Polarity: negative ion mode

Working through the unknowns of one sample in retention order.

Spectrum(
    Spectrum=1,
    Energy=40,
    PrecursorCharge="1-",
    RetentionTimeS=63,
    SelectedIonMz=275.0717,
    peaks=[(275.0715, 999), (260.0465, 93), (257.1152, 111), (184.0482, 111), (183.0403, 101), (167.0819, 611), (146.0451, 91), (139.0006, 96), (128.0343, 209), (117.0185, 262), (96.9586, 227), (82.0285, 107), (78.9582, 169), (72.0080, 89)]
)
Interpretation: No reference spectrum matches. Ranked ion formulas (unconfirmed): C10H15N2O5S- (81% of fragment height). By mass alone: 128.0343 C5H6NO3-, 72.0080 C2H2NO2-.

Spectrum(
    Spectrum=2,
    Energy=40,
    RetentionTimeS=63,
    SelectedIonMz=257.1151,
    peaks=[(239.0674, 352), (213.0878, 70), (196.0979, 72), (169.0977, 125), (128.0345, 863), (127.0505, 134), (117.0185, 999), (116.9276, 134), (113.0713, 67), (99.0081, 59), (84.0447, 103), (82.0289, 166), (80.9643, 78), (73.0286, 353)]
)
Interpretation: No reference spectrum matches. Ranked ion formulas (unconfirmed): C11H17N2O5- (77% of fragment height). By mass alone: 128.0345 C5H6NO3-, 113.0713 C5H9N2O-, 99.0081 C4H3O3-, 84.0447 C4H6NO-, 82.0289 C4H4NO-, 73.0286 C3H5O2-. The spectrum may be mixed.

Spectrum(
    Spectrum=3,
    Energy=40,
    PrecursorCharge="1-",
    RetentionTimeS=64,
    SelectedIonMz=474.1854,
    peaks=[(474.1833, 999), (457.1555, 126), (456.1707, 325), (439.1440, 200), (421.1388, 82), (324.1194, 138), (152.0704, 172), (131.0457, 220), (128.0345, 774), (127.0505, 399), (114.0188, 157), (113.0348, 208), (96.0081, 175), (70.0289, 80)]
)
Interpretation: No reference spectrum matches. Ranked ion formulas (unconfirmed): C23H28N3O8- (100% of fragment height). Precursor loses NH3 to 457.1555, H2O to 456.1707, H2O + NH3 to 439.1440. By mass alone: 128.0345 C5H6NO3-, 114.0188 C4H4NO3-, 96.0081 C4H2NO2-, 70.0289 C3H4NO-.

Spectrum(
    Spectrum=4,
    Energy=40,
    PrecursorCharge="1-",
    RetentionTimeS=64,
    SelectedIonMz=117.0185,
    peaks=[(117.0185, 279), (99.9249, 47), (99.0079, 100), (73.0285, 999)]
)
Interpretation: [M-H]- of C4H6O4, probably Succinic acid, O=C(O)CCC(=O)O.
Peaks:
- 117.0185 = C4H5O4- (precursor)
- 99.0079 = C4H3O3- (loss of H2O)
- 73.0285 = C3H5O2- (loss of CO2)
Structure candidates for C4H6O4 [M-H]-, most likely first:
- Succinic acid, O=C(O)CCC(=O)O, p=0.72
- something else, p=0.28

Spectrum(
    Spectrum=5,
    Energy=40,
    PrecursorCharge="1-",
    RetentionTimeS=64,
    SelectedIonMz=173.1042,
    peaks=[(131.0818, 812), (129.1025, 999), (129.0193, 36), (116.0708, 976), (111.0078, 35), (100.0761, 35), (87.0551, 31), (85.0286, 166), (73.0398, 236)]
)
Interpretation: Likely formula C6H14N4O2 ([M-H]-, ion C6H13N4O2-). Class: Carboxylic acids and derivatives. The spectrum may be mixed.
Peaks:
- 131.0818 = C5H11N2O2- (loss of CH2N2)
- 116.0708 = C5H10NO2- (loss of CH3N3)
- 85.0286 = C4H5O2- (loss of C2H8N4)
- 73.0398 = C2H5N2O-
Structure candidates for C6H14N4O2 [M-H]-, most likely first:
- Arginine, NC(N)=NCCCC(N)C(=O)O, p=0.45
- something else, p=0.55

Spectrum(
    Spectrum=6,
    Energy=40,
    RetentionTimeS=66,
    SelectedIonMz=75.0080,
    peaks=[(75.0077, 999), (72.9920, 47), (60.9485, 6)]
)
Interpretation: Ion formula C2H3O3-; adduct and structure open. May be an in-source fragment.

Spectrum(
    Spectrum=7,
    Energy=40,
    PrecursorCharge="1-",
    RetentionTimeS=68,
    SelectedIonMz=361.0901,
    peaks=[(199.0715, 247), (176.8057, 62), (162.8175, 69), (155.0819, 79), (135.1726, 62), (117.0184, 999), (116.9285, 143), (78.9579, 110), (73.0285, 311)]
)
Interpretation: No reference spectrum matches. Ranked ion formulas (unconfirmed): C11H22O11P- (70% of fragment height); C12H18N4O7P- (70% of fragment height). The first would be C11H23O11P as [M-H]-. If C11H22O11P-: fragments: 199.0715 C6H16O5P-, 155.0819 C5H16O3P-, 117.0184 C4H5O4-, 78.9579 O3P-, 73.0285 C3H5O2-.

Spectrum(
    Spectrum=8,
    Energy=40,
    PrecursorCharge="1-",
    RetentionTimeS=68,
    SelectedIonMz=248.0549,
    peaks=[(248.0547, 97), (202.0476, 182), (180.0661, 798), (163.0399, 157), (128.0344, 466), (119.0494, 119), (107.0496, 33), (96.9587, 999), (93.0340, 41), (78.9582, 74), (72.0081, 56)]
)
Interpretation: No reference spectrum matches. No formula scored well. Precursor loses CH2O2 to 202.0476. By mass alone: 128.0344 C5H6NO3-, 72.0081 C2H2NO2-.

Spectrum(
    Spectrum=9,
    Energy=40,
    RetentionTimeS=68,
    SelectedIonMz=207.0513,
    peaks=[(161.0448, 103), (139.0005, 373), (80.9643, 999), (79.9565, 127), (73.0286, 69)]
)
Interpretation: Ion formula C7H11O7-; adduct and structure open. Much of the strong signal is not assigned to this ion. The spectrum may be mixed.

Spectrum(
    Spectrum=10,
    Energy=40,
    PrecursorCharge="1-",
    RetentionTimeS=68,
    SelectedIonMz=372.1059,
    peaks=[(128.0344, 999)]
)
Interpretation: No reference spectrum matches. No formula scored well. By mass alone: 128.0344 C5H6NO3-.

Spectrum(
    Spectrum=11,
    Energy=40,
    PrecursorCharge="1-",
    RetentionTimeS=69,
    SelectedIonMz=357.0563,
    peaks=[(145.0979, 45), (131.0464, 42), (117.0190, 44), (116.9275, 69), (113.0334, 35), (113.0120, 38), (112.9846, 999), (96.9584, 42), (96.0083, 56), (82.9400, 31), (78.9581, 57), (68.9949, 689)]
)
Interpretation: Likely inorganic or metal-containing ion.

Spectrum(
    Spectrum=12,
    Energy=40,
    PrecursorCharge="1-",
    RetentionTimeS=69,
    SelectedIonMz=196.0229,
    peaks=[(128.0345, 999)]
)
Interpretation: [M-H+HCOONa]- of C5H7NO3, probably Pyroglutamic acid, O=C1CCC(C(=O)O)N1. Another ion of the same compound would help confirm this.
Peaks:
- 128.0345 = C5H6NO3- (loss of CHNaO2)

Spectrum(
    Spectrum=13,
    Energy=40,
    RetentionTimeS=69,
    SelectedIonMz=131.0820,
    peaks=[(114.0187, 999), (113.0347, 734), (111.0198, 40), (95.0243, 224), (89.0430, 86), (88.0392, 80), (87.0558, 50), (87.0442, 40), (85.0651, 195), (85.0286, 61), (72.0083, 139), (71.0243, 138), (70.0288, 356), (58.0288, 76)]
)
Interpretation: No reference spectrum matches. No formula scored well. By mass alone: 88.0392 C3H6NO2-, 85.0286 C4H5O2-, 72.0083 C2H2NO2-, 71.0243 C2H3N2O-, 70.0288 C3H4NO-, 58.0288 C2H4NO-. The spectrum may be mixed.

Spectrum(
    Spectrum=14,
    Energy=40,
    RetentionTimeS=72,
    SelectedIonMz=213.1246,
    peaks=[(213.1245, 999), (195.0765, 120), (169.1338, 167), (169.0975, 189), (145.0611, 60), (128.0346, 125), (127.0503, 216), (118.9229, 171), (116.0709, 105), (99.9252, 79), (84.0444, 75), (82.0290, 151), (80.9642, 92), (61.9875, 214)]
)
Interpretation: Ion formula probably C10H17N2O3-. Class: Carboxylic acids and derivatives.
Peaks:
- 213.1245 = C10H17N2O3- (precursor)
- 169.1338 = C9H17N2O- (loss of CO2)
- 169.0975 = C8H13N2O2- (loss of C2H4O)
- 145.0611 = C5H9N2O3- (loss of C5H8)
- 128.0346 = C5H6NO3- (loss of C5H11N)
- 127.0503 = C5H7N2O2- (loss of C5H10O)
- 116.0709 = C5H10NO2- (loss of C5H7NO)
- 84.0444 = C4H6NO-
- 82.0290 = C4H4NO-

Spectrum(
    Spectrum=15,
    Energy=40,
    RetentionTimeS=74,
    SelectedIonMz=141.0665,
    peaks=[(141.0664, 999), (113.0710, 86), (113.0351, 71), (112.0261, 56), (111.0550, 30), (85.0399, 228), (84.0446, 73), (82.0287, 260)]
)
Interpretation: Tentatively N-methyl-5-oxopyrrolidine-2-carboxamide, CNC(=O)C1CCC(=O)N1 (C6H10N2O2, [M-H]-). Class: Carboxylic acids and derivatives.
Peaks:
- 141.0664 = C6H9N2O2- (precursor)
- 113.0710 = C5H9N2O- (loss of CO)
- 113.0351 = C4H5N2O2- (loss of C2H4)
- 111.0550 = C5H7N2O- (loss of CH2O)
- 85.0399 = C3H5N2O- (loss of C3H4O)
- 84.0446 = C4H6NO- (loss of C2H3NO)
- 82.0287 = C4H4NO- (loss of C2H5NO)
Structure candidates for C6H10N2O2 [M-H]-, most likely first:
- N-methyl-5-oxopyrrolidine-2-carboxamide, CNC(=O)C1CCC(=O)N1, p=0.57
- something else, p=0.43

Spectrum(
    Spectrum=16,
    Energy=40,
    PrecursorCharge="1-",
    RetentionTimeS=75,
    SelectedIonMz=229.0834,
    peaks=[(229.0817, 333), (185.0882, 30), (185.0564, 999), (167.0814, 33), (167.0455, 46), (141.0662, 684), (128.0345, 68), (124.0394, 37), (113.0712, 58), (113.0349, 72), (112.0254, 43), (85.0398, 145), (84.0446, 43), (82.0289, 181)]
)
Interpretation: [M-H]- of C9H14N2O5; probably CC(O)C(NC(=O)C1CCC(=O)N1)C(=O)O or a near isomer. Class: Carboxylic acids and derivatives.
Peaks:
- 229.0817 = C9H13N2O5- (precursor)
- 185.0564 = C7H9N2O4- (loss of C2H4O)
- 167.0455 = C7H7N2O3- (loss of C2H6O2)
- 141.0662 = C6H9N2O2- (loss of C3H4O3)
- 128.0345 = C5H6NO3-
- 113.0712 = C5H9N2O-
- 113.0349 = C4H5N2O2-
- 112.0254 = CH6NO5-
- 85.0398 = C3H5N2O-
- 84.0446 = C4H6NO-
- 82.0289 = C4H4NO-
Structure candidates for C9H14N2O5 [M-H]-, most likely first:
- CC(O)C(NC(=O)C1CCC(=O)N1)C(=O)O, p=0.72
- something else, p=0.28

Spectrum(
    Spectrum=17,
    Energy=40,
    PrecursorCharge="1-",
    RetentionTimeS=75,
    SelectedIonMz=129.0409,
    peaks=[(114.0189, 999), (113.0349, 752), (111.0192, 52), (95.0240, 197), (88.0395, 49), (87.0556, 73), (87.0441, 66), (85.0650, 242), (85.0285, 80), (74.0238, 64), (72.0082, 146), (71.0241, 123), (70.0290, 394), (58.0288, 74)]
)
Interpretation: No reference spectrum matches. No formula scored well. By mass alone: 114.0189 C4H4NO3-, 87.0441 C4H7O2-, 85.0285 C4H5O2-, 74.0238 C2H4NO2-, 72.0082 C2H2NO2-, 71.0241 C2H3N2O-, 70.0290 C3H4NO-, 58.0288 C2H4NO-. The spectrum may be mixed.

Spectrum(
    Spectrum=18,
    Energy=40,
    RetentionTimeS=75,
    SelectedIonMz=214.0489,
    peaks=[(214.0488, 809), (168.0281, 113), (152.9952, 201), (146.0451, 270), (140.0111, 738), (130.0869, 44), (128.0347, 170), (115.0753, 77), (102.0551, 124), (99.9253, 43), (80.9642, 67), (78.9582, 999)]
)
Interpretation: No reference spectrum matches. Ranked ion formulas (unconfirmed): C5H13NO6P- (65% of fragment height). The first would be C5H14NO6P as [M-H]-. If C5H13NO6P-: main product ions: 152.9952 C3H6O5P-, 140.0111 C2H7NO4P-, 128.0347 C5H6NO3-, 102.0551 C4H8NO2-, 78.9582 O3P-.

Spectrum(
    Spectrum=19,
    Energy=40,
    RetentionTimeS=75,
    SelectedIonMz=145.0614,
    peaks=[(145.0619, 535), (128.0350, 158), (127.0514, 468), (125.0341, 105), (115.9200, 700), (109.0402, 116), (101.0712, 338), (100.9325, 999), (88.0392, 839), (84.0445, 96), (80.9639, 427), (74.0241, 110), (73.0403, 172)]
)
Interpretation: Likely formula C5H10N2O3 ([M-H]-, ion C5H9N2O3-). The spectrum may be mixed.

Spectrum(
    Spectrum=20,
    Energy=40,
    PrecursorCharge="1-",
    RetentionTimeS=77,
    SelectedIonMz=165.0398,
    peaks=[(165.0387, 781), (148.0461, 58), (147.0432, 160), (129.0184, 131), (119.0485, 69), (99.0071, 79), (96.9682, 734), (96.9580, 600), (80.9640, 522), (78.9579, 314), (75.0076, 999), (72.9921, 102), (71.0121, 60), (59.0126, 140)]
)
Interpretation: Ion formula C5H9O6-; adduct and structure open. Much of the strong signal is not assigned to this ion. The spectrum may be mixed.

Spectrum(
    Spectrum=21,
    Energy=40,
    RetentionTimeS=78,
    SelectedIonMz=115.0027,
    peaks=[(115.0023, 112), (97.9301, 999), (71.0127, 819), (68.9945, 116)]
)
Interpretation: Ion formula C4H3O4-; adduct and structure open. May be an in-source fragment.

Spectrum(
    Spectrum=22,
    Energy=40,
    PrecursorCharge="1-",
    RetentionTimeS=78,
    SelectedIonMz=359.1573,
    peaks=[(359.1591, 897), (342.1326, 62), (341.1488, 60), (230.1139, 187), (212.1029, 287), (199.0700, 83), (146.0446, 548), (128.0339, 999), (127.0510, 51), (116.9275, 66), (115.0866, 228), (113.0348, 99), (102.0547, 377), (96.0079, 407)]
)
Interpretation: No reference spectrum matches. Ranked ion formulas (unconfirmed): C14H23N4O7- (84% of fragment height). The first would be C14H24N4O7 as [M-H]-. If C14H23N4O7-: main product ions: 212.1029 C9H14N3O3-, 199.0700 C8H11N2O4-, 146.0446 C5H8NO4-, 128.0339 C5H6NO3-, 127.0510 C5H7N2O2-, 115.0866 C5H11N2O-, 113.0348 C4H5N2O2-, 102.0547 C4H8NO2-, 96.0079 C4H2NO2-. Precursor loses C5H7NO3 to 230.1139.

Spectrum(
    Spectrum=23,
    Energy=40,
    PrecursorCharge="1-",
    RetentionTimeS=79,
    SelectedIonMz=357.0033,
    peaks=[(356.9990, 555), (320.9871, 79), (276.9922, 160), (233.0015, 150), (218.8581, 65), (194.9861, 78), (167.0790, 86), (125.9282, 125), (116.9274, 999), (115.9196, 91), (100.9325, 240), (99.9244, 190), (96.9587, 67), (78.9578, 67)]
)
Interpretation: Likely inorganic or metal-containing ion.

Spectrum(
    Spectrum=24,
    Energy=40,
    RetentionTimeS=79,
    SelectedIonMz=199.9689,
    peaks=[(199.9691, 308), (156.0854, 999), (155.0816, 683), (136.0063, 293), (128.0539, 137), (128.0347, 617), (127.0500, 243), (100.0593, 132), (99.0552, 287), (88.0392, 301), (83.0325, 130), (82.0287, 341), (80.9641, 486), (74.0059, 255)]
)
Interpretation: Ion formula C3H6NO5S2-; adduct and structure open. The spectrum may be mixed.

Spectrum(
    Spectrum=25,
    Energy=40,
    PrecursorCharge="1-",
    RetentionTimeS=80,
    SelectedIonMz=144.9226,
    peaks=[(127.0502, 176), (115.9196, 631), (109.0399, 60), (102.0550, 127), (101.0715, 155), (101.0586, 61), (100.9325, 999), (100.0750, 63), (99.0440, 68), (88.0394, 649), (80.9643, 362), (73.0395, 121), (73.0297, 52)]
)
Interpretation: Likely inorganic or metal-containing ion. The spectrum may be mixed.

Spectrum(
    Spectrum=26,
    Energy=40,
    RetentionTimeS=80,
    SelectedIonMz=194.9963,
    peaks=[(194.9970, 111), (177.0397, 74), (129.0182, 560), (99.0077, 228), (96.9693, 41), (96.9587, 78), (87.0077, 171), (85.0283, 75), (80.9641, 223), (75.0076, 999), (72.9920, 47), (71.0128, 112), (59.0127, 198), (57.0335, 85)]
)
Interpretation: Likely formula C5H8O6S ([M-H]-, ion C5H7O6S-). The spectrum may be mixed.
Peaks:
- 194.9970 = C5H7O6S- (precursor)
- 129.0182 = C5H5O4- (loss of H2O2S)
- 99.0077 = C4H3O3- (loss of CH4O3S)
- 96.9587 = HO4S- (loss of C5H6O2)
- 87.0077 = C3H3O3-
- 85.0283 = C4H5O2-
- 80.9641 = HO3S-
- 75.0076 = C2H3O3-
- 72.9920 = C2HO3-
- 71.0128 = C3H3O2-
- 59.0127 = C2H3O2-
- 57.0335 = C3H5O-

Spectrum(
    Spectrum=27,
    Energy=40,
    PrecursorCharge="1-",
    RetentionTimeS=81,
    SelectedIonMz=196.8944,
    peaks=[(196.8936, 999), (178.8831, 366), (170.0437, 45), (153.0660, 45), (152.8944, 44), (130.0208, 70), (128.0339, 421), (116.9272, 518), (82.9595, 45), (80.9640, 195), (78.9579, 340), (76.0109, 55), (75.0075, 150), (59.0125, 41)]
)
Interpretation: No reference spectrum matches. No formula scored well. Precursor loses H2O to 178.8831, HPO3 to 116.9272. The spectrum may be mixed.

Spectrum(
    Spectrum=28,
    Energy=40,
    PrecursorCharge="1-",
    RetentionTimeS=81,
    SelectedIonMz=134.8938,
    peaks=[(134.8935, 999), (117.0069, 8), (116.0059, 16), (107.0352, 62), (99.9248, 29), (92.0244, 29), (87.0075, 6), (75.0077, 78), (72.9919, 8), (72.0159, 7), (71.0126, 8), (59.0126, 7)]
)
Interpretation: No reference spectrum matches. No formula scored well.

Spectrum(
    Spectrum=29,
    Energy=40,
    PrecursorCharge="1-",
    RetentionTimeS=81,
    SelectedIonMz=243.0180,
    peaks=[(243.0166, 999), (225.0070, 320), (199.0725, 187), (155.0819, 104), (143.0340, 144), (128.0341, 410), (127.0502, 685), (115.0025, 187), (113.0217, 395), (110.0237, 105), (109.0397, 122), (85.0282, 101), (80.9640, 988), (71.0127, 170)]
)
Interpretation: Ion formula probably C6H11O8S-. The spectrum may be mixed.
